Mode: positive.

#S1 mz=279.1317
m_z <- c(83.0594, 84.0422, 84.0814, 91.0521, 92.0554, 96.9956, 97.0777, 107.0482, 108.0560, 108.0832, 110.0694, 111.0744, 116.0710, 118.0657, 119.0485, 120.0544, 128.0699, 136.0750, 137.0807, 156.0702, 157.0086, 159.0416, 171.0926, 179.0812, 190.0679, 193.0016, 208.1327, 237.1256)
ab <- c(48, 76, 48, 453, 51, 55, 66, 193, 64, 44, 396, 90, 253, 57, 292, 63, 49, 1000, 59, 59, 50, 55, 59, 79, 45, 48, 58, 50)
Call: Likely tyrosyl-proline, NC(Cc1ccc(O)cc1)C(=O)N1CCCC1C(=O)O or a close isomer (C14H18N2O4, [M+H]+). Likely class: Carboxylic acids and derivatives. Observed at 2.6 min.
Peaks:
83.0594 C4H7N2+
84.0422 C4H6NO+
84.0814 C5H10N+
91.0521 C7H7+
107.0482 C7H7O+
116.0710 C5H10NO2+
119.0485 C8H7O+
128.0699 C6H10NO2+
136.0750 C8H10NO+
159.0416 C10H7O2+
179.0812 C9H11N2O2+
208.1327 C12H18NO2+
Ranked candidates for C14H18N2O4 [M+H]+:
tyrosyl-proline, NC(Cc1ccc(O)cc1)C(=O)N1CCCC1C(=O)O 0.88
other 0.12

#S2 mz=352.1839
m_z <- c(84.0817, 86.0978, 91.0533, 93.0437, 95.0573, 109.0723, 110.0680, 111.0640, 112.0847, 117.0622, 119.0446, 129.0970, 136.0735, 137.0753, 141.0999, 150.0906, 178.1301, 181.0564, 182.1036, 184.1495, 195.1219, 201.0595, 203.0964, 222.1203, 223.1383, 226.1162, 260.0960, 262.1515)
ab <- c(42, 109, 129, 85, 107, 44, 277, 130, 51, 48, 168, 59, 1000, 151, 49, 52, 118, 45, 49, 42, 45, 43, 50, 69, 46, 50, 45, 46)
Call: C17H26N3O5+; most likely C17H25N3O5 as [M+H]+. No structure assigned. Observed at 2.8 min.
Peaks:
84.0817 C5H10N+
91.0533 C7H7+
93.0437 C5H5N2+
112.0847 C5H10N3+
119.0446 C3H7N2O3+
136.0735 C8H10NO+
141.0999 C7H13N2O+
150.0906 C9H12NO+
195.1219 C8H19O5+
222.1203 C11H16N3O2+
226.1162 C10H16N3O3+
262.1515 C14H20N3O2+
Ranked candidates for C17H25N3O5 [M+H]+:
Tyr-Leu-Gly, CC(C)CC(NC(=O)C(N)Cc1ccc(O)cc1)C(=O)NCC(=O)O 0.20
Tyr-Ile-Gly, CCC(C)C(NC(=O)C(N)Cc1ccc(O)cc1)C(=O)NCC(=O)O 0.08
Tyr-Gly-Ile, CCC(C)C(NC(=O)CNC(=O)C(N)Cc1ccc(O)cc1)C(=O)O 0.08
Tyr-Ala-Val, CC(NC(=O)C(N)Cc1ccc(O)cc1)C(=O)NC(C(=O)O)C(C)C 0.07
Tyr-Gly-Leu, CC(C)CC(NC(=O)CNC(=O)C(N)Cc1ccc(O)cc1)C(=O)O 0.04
other 0.53

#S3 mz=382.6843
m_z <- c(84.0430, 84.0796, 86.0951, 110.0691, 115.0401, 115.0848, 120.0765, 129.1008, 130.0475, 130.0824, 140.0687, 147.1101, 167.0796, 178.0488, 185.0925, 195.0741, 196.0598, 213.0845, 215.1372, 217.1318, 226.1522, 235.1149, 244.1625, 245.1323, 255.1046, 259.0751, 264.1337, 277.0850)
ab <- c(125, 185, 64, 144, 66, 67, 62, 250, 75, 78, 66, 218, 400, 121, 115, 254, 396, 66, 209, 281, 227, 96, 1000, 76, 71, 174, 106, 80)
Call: By mass alone: 147.1101 C6H15N2O2+, 115.0848 C5H11N2O+, 86.0951 C5H12N+, 84.0796 C5H10N+. Observed at 3.0 min.

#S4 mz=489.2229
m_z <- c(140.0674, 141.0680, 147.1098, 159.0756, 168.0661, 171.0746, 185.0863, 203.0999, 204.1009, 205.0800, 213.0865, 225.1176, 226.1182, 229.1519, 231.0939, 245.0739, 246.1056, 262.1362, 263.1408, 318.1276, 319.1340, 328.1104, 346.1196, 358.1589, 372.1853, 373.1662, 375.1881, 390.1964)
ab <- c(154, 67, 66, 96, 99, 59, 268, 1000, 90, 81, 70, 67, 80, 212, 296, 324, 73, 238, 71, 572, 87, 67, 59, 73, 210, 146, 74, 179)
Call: By mass alone: 147.1098 C6H15N2O2+. Ranked ion formulas (unconfirmed): C23H33N6O4S+ 0.10. Observed at 2.8 min.

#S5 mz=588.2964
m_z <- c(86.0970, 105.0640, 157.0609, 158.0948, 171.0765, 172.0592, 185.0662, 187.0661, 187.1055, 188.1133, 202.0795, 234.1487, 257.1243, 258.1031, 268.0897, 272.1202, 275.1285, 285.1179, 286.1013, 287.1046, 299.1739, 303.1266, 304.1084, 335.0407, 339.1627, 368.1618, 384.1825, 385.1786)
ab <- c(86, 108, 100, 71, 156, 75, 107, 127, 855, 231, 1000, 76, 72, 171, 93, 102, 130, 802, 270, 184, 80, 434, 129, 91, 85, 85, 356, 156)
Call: C24H42N7O10+; most likely C24H41N7O10 as [M+H]+. No structure assigned. A better scan would help confirm this. Observed at 2.7 min.
Peaks:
86.0970 C5H12N+
105.0640 C3H9N2O2+
157.0609 C6H9N2O3+
158.0948 C11H12N+
171.0765 C7H11N2O3+
185.0662 C6H9N4O3+
187.1055 C8H15N2O3+
188.1133 C6H14N5O2+
234.1487 C14H20NO2+
335.0407 C9H11N4O10+

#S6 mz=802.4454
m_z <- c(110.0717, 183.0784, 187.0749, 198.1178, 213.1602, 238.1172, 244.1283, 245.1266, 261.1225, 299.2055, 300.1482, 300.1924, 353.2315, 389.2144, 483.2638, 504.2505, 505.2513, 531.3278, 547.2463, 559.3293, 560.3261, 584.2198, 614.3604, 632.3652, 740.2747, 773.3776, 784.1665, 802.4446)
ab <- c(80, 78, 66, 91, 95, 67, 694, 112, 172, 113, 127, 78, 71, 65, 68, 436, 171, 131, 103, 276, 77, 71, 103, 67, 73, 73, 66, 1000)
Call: Best ion formula, uncertain: C38H60N9O10+. A better scan would help confirm this. Observed at 2.9 min.
Peaks:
183.0784 C13H11O+
213.1602 C16H21+
238.1172 C11H16N3O3+
299.2055 C14H27N4O3+
584.2198 C29H34N3O10+
802.4446 precursor
Ranked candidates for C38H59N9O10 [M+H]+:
CC(NC(=O)C(N)CCCCN)C(=O)NC(C(=O)N1CCCC1C(=O)NC(Cc1ccc(O)cc1)C(=O)N1CCCC1C(=O)NC(CCC(N)=O)C(=O)O)C(C)C 0.25
other 0.75

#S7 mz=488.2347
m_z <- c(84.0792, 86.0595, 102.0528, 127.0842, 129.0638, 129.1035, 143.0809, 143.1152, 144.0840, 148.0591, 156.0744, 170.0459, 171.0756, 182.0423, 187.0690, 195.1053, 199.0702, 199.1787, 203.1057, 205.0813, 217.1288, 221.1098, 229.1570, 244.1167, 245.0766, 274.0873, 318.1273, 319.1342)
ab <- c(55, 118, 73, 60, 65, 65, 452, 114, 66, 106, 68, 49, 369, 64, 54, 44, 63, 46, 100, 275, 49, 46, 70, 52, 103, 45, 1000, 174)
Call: Best ion formula, uncertain: C24H34N5O4S+. A better scan would help confirm this. Observed at 2.8 min.
Peaks:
84.0792 C5H10N+
86.0595 C4H8NO+
129.0638 C5H9N2O2+
143.0809 C6H11N2O2+
156.0744 C6H10N3O2+
171.0756 C7H11N2O3+
182.0423 C8H8NO4+
187.0690 C7H11N2O4+
199.0702 C8H11N2O4+
199.1787 C11H23N2O+
203.1057 C13H15O2+
221.1098 C12H17N2S+
229.1570 C16H21O+
244.1167 C12H14N5O+
245.0766 C14H13O4+
274.0873 C15H16NO2S+
Ranked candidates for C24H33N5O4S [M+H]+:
Cc1ncsc1-c1ccc(CNC(=O)C2CC(O)CN2C(=O)C(NC(=O)CN)C(C)(C)C)cc1 0.25
other 0.75

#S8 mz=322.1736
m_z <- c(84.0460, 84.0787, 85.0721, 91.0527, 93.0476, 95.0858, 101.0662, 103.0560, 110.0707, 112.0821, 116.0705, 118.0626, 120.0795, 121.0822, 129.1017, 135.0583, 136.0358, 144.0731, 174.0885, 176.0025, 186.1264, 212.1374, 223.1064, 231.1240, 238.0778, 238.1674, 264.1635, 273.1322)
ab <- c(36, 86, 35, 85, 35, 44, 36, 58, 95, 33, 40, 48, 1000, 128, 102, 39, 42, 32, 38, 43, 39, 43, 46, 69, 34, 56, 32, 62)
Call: C16H24N3O4+; most likely C16H23N3O4 as [M+H]+. No structure assigned. Observed at 2.9 min.
Peaks:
84.0787 C5H10N+
91.0527 C7H7+
95.0858 C7H11+
110.0707 C5H8N3+
118.0626 C8H8N+
120.0795 C8H10N+
129.1017 C6H13N2O+
212.1374 C10H18N3O2+
223.1064 C11H15N2O3+
Ranked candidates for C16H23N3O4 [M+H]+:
Phe-Gly-Val, CC(C)C(NC(=O)CNC(=O)C(N)Cc1ccccc1)C(=O)O 0.15
Phe-Val-Gly, CC(C)C(NC(=O)C(N)Cc1ccccc1)C(=O)NCC(=O)O 0.15
other 0.70

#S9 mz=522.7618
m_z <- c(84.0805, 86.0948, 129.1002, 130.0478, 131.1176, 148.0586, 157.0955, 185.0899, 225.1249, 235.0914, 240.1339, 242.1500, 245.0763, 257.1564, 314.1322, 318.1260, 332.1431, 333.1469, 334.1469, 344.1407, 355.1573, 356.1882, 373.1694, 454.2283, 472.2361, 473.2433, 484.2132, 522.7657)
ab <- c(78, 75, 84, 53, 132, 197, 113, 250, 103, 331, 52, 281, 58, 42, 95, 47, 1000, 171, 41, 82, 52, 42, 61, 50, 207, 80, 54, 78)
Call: By mass alone: 86.0948 C5H12N+, 84.0805 C5H10N+. Observed at 2.9 min.

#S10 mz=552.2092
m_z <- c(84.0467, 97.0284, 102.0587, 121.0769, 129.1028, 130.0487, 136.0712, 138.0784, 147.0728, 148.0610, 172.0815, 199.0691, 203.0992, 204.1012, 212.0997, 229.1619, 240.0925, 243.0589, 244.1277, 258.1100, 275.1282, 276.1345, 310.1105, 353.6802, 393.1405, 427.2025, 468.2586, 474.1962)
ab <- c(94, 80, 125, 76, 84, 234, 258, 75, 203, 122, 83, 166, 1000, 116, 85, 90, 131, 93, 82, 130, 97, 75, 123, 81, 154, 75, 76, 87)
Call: Likely O=C(O)CN1CCN(CC(=O)O)CCN(CC(=O)O)C(Cc2ccc(N=C=S)cc2)CN(CC(=O)O)CC1 (C24H33N5O8S, [M+H]+). Observed at 2.8 min.
Peaks:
97.0284 C5H5O2+
121.0769 C4H13N2S+
130.0487 C5H8NO3+
136.0712 C3H10N3O3+
148.0610 C6H6N5+
172.0815 C5H10N5O2+
199.0691 C8H11N2O4+
212.0997 C9H14N3O3+
240.0925 C5H14N5O6+
244.1277 C10H18N3O4+
427.2025 C20H31N2O8+
Ranked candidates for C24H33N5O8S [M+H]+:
O=C(O)CN1CCN(CC(=O)O)CCN(CC(=O)O)C(Cc2ccc(N=C=S)cc2)CN(CC(=O)O)CC1 0.70
other 0.30

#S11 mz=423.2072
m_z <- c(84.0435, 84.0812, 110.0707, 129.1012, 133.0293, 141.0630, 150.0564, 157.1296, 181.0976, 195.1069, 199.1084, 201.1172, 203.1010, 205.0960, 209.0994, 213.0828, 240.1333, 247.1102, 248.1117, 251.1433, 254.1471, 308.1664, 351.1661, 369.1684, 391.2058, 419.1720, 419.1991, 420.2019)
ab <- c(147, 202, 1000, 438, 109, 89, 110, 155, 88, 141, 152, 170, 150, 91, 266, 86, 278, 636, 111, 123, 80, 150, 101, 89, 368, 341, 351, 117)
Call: By mass alone: 84.0812 C5H10N+. Observed at 2.9 min.

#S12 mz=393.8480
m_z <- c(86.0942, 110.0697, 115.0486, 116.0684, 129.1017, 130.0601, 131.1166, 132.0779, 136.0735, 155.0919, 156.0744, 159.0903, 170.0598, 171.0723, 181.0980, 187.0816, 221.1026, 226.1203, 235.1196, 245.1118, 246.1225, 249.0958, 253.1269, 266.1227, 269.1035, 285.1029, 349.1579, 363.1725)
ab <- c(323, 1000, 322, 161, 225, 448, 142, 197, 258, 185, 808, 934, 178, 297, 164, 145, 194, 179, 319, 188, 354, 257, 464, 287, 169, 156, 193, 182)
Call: By mass alone: 116.0684 C5H10NO2+, 86.0942 C5H12N+. Observed at 3.0 min.

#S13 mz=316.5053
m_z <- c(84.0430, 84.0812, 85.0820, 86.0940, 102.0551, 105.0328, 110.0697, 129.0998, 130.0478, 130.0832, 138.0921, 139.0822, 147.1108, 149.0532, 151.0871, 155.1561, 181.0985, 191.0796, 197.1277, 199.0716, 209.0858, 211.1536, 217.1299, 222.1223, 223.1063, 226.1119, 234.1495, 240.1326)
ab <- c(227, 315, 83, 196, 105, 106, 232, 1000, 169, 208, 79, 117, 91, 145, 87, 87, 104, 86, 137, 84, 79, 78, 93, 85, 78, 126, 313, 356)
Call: By mass alone: 102.0551 C4H8NO2+, 86.0940 C5H12N+, 84.0812 C5H10N+. Observed at 2.7 min.

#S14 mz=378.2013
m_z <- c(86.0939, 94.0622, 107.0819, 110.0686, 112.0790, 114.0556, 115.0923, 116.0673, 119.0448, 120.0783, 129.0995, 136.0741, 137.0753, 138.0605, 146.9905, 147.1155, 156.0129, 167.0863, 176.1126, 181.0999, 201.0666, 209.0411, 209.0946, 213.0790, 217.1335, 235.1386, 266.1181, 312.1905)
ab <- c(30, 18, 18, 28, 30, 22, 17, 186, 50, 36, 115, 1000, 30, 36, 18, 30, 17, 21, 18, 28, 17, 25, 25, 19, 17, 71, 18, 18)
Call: Likely Tyr-Val-Pro, CC(C)C(NC(=O)C(N)Cc1ccc(O)cc1)C(=O)N1CCCC1C(=O)O or a close isomer (C19H27N3O5, [M+H]+). Likely class: Carboxylic acids and derivatives. Observed at 2.9 min.
Peaks:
119.0448 C3H7N2O3+
129.0995 C6H13N2O+
136.0741 C8H10NO+
Ranked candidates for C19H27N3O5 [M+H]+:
Tyr-Val-Pro, CC(C)C(NC(=O)C(N)Cc1ccc(O)cc1)C(=O)N1CCCC1C(=O)O 0.73
other 0.27

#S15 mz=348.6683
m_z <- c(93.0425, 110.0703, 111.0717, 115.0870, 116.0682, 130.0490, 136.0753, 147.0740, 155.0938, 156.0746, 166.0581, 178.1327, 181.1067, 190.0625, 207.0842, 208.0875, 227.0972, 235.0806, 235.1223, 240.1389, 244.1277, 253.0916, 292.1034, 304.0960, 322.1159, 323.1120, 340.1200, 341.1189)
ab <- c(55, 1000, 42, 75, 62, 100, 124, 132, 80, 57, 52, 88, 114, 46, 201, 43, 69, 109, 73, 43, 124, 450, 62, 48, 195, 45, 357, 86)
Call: By mass alone: 116.0682 C5H10NO2+, 115.0870 C5H11N2O+. Observed at 2.8 min.

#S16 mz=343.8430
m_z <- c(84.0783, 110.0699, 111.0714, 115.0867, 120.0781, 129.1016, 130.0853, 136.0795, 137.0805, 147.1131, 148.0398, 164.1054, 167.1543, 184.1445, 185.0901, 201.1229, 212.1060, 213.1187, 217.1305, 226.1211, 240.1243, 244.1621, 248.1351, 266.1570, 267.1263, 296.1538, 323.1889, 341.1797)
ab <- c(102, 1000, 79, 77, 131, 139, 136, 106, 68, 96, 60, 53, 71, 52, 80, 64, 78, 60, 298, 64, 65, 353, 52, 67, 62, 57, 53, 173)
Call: By mass alone: 115.0867 C5H11N2O+, 84.0783 C5H10N+. Observed at 2.8 min.

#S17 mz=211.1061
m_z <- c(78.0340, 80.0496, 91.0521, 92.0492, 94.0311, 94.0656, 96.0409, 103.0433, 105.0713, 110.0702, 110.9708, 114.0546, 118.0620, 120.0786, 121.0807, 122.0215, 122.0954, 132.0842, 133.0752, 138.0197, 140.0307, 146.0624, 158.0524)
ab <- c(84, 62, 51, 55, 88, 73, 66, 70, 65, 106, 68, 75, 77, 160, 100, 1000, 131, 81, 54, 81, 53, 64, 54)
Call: Best ion formula, uncertain: C10H15N2O3+. Observed at 2.9 min.
Peaks:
78.0340 C5H4N+
80.0496 C5H6N+
91.0521 C7H7+
92.0492 C6H6N+
94.0656 C6H8N+
114.0546 C5H8NO2+
120.0786 C8H10N+
122.0215 C6H4NO2+
122.0954 C8H12N+
133.0752 C8H9N2+

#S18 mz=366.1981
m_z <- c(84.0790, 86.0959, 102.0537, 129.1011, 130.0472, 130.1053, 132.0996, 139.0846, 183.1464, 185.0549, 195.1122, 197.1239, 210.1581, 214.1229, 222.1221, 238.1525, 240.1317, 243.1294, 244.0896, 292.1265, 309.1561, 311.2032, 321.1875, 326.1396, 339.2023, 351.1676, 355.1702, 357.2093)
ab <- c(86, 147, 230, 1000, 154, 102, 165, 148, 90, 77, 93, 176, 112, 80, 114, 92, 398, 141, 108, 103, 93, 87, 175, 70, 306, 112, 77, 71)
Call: Best ion formula, uncertain: C18H28N3O5+. This spectrum alone may not be enough to confirm it. Observed at 3.0 min.
Peaks:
84.0790 C5H10N+
86.0959 C5H12N+
102.0537 C4H8NO2+
129.1011 C6H13N2O+
130.0472 C5H8NO3+
132.0996 C6H14NO2+
139.0846 C7H11N2O+
183.1464 C10H19N2O+
185.0549 C7H9N2O4+
195.1122 C10H15N2O2+
210.1581 C11H20N3O+
214.1229 C14H16NO+
222.1221 C11H16N3O2+
238.1525 C12H20N3O2+
240.1317 C11H18N3O3+
243.1294 C11H19N2O4+
244.0896 C9H14N3O5+
292.1265 C14H18N3O4+

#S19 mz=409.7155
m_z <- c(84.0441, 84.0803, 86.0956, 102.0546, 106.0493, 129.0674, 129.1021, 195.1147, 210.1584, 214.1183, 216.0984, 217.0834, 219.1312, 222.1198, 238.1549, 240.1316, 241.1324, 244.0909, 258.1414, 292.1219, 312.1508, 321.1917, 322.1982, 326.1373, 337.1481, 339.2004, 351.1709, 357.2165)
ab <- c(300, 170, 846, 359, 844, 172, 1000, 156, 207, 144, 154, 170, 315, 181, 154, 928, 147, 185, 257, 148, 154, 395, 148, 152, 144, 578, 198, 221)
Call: By mass alone: 102.0546 C4H8NO2+, 86.0956 C5H12N+, 84.0803 C5H10N+, 84.0441 C4H6NO+. Observed at 2.8 min.

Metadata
Species: Mus musculus
Acquired on: maXis
Preparation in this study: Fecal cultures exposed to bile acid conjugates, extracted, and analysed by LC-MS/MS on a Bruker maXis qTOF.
Run details: method: LC-MS maXis; treatment: Ile-conjugated bile acid; dose: 50 uM; material: fecal culture
Dataset: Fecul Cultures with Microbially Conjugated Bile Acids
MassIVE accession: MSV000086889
